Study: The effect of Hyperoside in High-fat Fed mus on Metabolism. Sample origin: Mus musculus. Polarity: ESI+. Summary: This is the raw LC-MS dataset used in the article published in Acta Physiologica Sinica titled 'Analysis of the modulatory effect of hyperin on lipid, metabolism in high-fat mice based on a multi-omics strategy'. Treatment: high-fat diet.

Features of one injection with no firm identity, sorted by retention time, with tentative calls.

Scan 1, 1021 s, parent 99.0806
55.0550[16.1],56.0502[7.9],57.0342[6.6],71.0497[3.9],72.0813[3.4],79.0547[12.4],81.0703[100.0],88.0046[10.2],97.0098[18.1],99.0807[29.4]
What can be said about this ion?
C6H11O+; most likely C6H10O as [M+H]+. No structure assigned.
Possible structures for C6H10O [M+H]+ (probability): 25% Cyclohexanone, O=C1CCCCC1; 8% 3-methylcyclopentanone, CC1CCC(=O)C1; 7% 4-hexen-3-one, CC=CC(=O)CC; 60% other
Peak formulas, by exact mass: 55.0550 C4H7+ (loss of C2H4O); 57.0342 C3H5O+ (loss of C3H6); 81.0703 C6H9+ (loss of H2O); 99.0807 C6H11O+ (precursor)

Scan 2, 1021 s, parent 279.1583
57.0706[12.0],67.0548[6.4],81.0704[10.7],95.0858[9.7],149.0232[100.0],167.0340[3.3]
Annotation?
C16H23O4+; most likely C16H22O4 as [M+H]+. No structure assigned. Likely class: Benzene and substituted derivatives.
Possible structures for C16H22O4 [M+H]+ (probability): 30% Dibutyl phthalate, CCCCOC(=O)c1ccccc1C(=O)OCCCC; 8% Diisobutyl phthalate, CC(C)COC(=O)c1ccccc1C(=O)OCC(C)C; 62% other
Peak formulas, by exact mass: 57.0706 C4H9+; 67.0548 C5H7+; 81.0704 C6H9+; 95.0858 C7H11+; 149.0232 C8H5O3+

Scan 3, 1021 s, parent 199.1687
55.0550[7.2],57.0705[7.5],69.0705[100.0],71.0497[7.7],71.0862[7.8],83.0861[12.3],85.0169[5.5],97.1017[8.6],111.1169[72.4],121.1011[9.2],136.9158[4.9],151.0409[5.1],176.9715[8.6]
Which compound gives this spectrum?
C12H23O2+; most likely C12H22O2 as [M+H]+. No structure assigned.
Peak formulas, by exact mass: 55.0550 C4H7+; 57.0705 C4H9+; 69.0705 C5H9+; 71.0497 C4H7O+; 71.0862 C5H11+; 83.0861 C6H11+; 97.1017 C7H13+; 111.1169 C8H15+ (loss of C4H8O2); 121.1011 C9H13+ (loss of C3H10O2)

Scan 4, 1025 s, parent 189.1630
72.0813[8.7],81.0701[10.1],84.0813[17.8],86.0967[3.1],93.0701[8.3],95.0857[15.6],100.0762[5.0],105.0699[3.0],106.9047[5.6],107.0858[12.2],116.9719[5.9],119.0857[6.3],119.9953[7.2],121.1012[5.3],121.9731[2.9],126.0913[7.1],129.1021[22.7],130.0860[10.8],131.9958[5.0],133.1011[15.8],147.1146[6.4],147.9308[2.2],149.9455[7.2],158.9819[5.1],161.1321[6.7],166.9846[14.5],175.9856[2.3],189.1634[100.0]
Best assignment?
Possibly a dimer of the ion at 95.0857. Losses from the precursor: C2H4 to 161.1321, C4H8 to 133.1011, C5H8 to 121.1012. By mass alone: 161.1321 C12H17+, 133.1011 C10H13+, 121.1012 C9H13+, 119.0857 C9H11+, 107.0858 C8H11+, 105.0699 C8H9+, 95.0857 C7H11+, 93.0701 C7H9+, 81.0701 C6H9+.

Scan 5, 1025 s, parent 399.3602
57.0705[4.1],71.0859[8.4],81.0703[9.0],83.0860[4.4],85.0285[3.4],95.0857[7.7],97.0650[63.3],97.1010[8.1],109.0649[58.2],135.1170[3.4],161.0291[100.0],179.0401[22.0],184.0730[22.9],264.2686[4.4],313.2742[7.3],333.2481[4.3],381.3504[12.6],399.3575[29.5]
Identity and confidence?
Losses from the precursor: H2O to 381.3504. By mass alone: 109.0649 C7H9O+, 97.1010 C7H13+, 97.0650 C6H9O+, 95.0857 C7H11+, 81.0703 C6H9+, 71.0859 C5H11+.

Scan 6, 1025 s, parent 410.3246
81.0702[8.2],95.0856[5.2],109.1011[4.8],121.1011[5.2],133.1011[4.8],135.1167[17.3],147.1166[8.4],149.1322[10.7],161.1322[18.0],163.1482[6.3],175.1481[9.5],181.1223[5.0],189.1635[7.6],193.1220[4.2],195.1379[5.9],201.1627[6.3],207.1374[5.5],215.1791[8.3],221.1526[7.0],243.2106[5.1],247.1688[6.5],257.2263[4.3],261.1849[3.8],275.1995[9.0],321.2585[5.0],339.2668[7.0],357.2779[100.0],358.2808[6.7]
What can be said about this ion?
[M+NH4]+ of C24H40O4; probably Deoxycholic acid, CC(CCC(=O)O)C1CCC2C3CCC4CC(O)CCC4(C)C3CC(O)C12C or a near isomer.
Possible structures for C24H40O4 [M+NH4]+ (probability): 41% Deoxycholic acid, CC(CCC(=O)O)C1CCC2C3CCC4CC(O)CCC4(C)C3CC(O)C12C; 8% Hyodeoxycholic acid, CC(CCC(=O)O)C1CCC2C3CC(O)C4CC(O)CCC4(C)C3CCC12C; 8% ChenoDeoxyCholic acid, CC(CCC(=O)O)C1CCC2C3C(O)CC4CC(O)CCC4(C)C3CCC12C; 4% CC(CCC(=O)O)C1CCC2C3CCC4CC(O)CCC4(C)C3C(O)CC12C; 4% 11beta,12beta-Dihydroxy-5beta-cholan-24-oic Acid, CC(CCC(=O)O)C1CCC2C3CCC4CCCCC4(C)C3C(O)C(O)C12C; 35% other
Peak formulas, by exact mass: 81.0702 C6H9+; 95.0856 C7H11+; 109.1011 C8H13+; 121.1011 C9H13+; 133.1011 C10H13+; 135.1167 C10H15+; 147.1166 C11H15+; 149.1322 C11H17+; 161.1322 C12H17+; 163.1482 C12H19+; 175.1481 C13H19+; 181.1223 C11H17O2+; 189.1635 C14H21+; 193.1220 C12H17O2+; 195.1379 C12H19O2+; 201.1627 C15H21+; 207.1374 C13H19O2+; 215.1791 C16H23+; 221.1526 C14H21O2+; 321.2585 C24H33+ (loss of H11NO4); 357.2779 C24H37O2+ (loss of 2 H2O + NH3)

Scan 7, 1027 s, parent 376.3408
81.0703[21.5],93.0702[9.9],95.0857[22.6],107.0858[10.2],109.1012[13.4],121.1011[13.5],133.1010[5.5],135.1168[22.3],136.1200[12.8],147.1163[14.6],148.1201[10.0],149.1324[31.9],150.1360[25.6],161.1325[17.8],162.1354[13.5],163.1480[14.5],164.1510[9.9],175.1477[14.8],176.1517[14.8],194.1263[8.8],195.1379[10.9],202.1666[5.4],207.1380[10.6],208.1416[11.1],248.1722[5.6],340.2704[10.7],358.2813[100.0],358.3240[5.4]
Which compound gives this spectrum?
By mass alone: 163.1480 C12H19+, 161.1325 C12H17+, 149.1324 C11H17+, 147.1163 C11H15+, 135.1168 C10H15+, 133.1010 C10H13+, 121.1011 C9H13+, 109.1012 C8H13+, 107.0858 C8H11+, 95.0857 C7H11+, 93.0702 C7H9+, 81.0703 C6H9+.

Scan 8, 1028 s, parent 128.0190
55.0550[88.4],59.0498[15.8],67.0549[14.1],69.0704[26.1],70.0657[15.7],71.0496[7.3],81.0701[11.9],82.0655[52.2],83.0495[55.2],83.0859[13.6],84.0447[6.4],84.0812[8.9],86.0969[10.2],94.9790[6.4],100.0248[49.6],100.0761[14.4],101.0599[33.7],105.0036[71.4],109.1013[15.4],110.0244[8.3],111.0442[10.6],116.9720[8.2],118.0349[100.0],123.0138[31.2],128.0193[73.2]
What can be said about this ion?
Losses from the precursor: CO to 100.0248.

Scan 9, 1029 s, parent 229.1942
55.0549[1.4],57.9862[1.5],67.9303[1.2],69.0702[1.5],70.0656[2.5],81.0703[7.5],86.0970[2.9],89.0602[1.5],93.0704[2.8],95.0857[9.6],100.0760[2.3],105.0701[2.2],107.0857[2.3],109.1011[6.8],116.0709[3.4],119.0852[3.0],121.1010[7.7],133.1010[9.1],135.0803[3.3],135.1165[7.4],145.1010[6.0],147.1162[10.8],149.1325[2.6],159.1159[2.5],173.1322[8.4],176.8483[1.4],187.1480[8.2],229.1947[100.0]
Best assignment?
Losses from the precursor: C3H6 to 187.1480, C4H8 to 173.1322. By mass alone: 173.1322 C13H17+, 149.1325 C11H17+, 147.1162 C11H15+, 145.1010 C11H13+, 135.1165 C10H15+, 133.1010 C10H13+, 121.1010 C9H13+, 119.0852 C9H11+, 109.1011 C8H13+, 107.0857 C8H11+, 105.0701 C8H9+, 95.0857 C7H11+, 81.0703 C6H9+, 69.0702 C5H9+.

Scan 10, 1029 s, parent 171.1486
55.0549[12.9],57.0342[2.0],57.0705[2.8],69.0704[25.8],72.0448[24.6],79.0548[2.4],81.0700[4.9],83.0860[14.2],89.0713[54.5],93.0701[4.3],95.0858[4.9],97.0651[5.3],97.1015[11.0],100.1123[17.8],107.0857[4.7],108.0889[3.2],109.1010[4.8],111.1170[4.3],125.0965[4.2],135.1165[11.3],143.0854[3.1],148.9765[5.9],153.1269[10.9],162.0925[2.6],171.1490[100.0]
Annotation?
[M+H]+ of C9H18N2O; best candidate, uncertain: 3-Cyclohexyl-1,1-dimethylurea, CN(C)C(=O)NC1CCCCC1.
Possible structures for C9H18N2O [M+H]+ (probability): 58% 3-Cyclohexyl-1,1-dimethylurea, CN(C)C(=O)NC1CCCCC1; 42% other
Peak formulas, by exact mass: 55.0549 C4H7+; 57.0705 C4H9+; 69.0704 C5H9+; 72.0448 C3H6NO+ (loss of C6H13N); 79.0548 C6H7+ (loss of C3H12N2O); 81.0700 C6H9+ (loss of C3H10N2O); 83.0860 C6H11+ (loss of C3H8N2O); 89.0713 C3H9N2O+ (loss of C6H10); 93.0701 C7H9+ (loss of C2H10N2O); 95.0858 C7H11+ (loss of C2H8N2O); 97.0651 C6H9O+ (loss of C3H10N2); 97.1015 C7H13+ (loss of C2H6N2O); 100.1123 C6H14N+ (loss of C3H5NO); 107.0857 C8H11+ (loss of CH8N2O); 109.1010 C8H13+ (loss of CH6N2O); 111.1170 C8H15+ (loss of CH4N2O); 125.0965 C8H13O+ (loss of CH6N2); 171.1490 C9H19N2O+ (precursor)

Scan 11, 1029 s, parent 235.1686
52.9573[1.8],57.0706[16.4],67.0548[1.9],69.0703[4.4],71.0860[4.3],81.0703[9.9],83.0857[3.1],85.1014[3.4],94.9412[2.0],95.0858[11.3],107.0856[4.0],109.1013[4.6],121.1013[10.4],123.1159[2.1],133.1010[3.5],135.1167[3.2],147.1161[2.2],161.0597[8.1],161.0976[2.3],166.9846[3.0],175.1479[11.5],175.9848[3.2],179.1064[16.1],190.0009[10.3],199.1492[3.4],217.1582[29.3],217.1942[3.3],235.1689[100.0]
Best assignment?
C15H23O2+; most likely C15H22O2 as [M+H]+. No structure assigned.
Possible structures for C15H22O2 [M+H]+ (probability): 48% Valerenic acid, CC(=CC1CCC(C)C2CCC(C)=C12)C(=O)O; 52% other
Peak formulas, by exact mass: 57.0706 C4H9+; 67.0548 C5H7+; 69.0703 C5H9+; 71.0860 C5H11+; 81.0703 C6H9+; 83.0857 C6H11+; 85.1014 C6H13+; 95.0858 C7H11+; 107.0856 C8H11+; 109.1013 C8H13+; 121.1013 C9H13+; 123.1159 C9H15+; 133.1010 C10H13+; 135.1167 C10H15+; 147.1161 C11H15+ (loss of C4H8O2); 175.1479 C13H19+ (loss of C2H4O2); 179.1064 C11H15O2+ (loss of C4H8); 217.1582 C15H21O+ (loss of H2O); 235.1689 C15H23O2+ (precursor)

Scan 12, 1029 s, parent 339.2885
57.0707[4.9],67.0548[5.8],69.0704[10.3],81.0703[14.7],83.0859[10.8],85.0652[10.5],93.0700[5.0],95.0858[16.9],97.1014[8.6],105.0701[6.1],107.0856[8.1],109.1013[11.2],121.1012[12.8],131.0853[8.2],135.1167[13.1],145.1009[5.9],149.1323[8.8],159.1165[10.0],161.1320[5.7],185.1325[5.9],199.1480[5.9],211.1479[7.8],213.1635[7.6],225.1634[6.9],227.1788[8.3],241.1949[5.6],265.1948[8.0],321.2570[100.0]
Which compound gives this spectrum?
Ion formula C21H39O3+; adduct and structure open.
Peak formulas, by exact mass: 57.0707 C4H9+; 67.0548 C5H7+; 69.0704 C5H9+; 81.0703 C6H9+; 83.0859 C6H11+; 85.0652 C5H9O+; 93.0700 C7H9+; 95.0858 C7H11+; 97.1014 C7H13+; 105.0701 C8H9+; 107.0856 C8H11+; 109.1013 C8H13+; 121.1012 C9H13+; 131.0853 C10H11+; 135.1167 C10H15+; 145.1009 C11H13+; 149.1323 C11H17+; 159.1165 C12H15+; 161.1320 C12H17+; 185.1325 C14H17+; 241.1949 C18H25+ (loss of C3H14O3)

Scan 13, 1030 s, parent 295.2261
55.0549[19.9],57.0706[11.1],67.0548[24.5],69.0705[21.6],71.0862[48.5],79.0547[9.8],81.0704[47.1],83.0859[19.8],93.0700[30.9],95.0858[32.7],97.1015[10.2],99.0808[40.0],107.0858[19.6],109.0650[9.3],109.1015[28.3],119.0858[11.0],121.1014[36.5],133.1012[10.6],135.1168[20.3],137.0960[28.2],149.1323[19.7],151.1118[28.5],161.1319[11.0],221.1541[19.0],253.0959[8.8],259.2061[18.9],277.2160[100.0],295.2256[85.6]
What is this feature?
A weak lead: FA 18:3;O, C18H30O3, [M+H]+.
Peak formulas, by exact mass: 55.0549 C4H7+; 57.0706 C4H9+; 67.0548 C5H7+; 69.0705 C5H9+; 71.0862 C5H11+; 79.0547 C6H7+; 81.0704 C6H9+; 83.0859 C6H11+; 93.0700 C7H9+; 95.0858 C7H11+; 97.1015 C7H13+; 99.0808 C6H11O+; 107.0858 C8H11+; 109.0650 C7H9O+; 109.1015 C8H13+; 119.0858 C9H11+; 121.1014 C9H13+; 133.1012 C10H13+; 135.1168 C10H15+; 137.0960 C9H13O+; 149.1323 C11H17+; 151.1118 C10H15O+; 161.1319 C12H17+; 221.1541 C14H21O2+ (loss of C4H10O); 259.2061 C18H27O+ (loss of 2 H2O); 277.2160 C18H29O2+ (loss of H2O); 295.2256 C18H31O3+ (precursor)

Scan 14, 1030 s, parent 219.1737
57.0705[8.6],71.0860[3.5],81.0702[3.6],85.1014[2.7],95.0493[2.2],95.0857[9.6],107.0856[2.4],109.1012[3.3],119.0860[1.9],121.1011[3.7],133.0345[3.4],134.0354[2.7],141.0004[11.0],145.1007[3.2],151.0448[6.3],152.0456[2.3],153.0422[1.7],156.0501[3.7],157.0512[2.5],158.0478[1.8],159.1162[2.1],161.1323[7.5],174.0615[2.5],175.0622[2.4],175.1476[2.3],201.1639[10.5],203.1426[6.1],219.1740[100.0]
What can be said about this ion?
Ion formula C15H23O+; adduct and structure open.
Peak formulas, by exact mass: 57.0705 C4H9+; 71.0860 C5H11+; 81.0702 C6H9+; 85.1014 C6H13+; 95.0493 C6H7O+; 95.0857 C7H11+; 107.0856 C8H11+; 109.1012 C8H13+; 119.0860 C9H11+; 121.1011 C9H13+ (loss of C6H10O); 145.1007 C11H13+ (loss of C4H10O); 159.1162 C12H15+ (loss of C3H8O); 161.1323 C12H17+ (loss of C3H6O); 175.1476 C13H19+ (loss of C2H4O); 201.1639 C15H21+ (loss of H2O); 203.1426 C14H19O+ (loss of CH4); 219.1740 C15H23O+ (precursor)
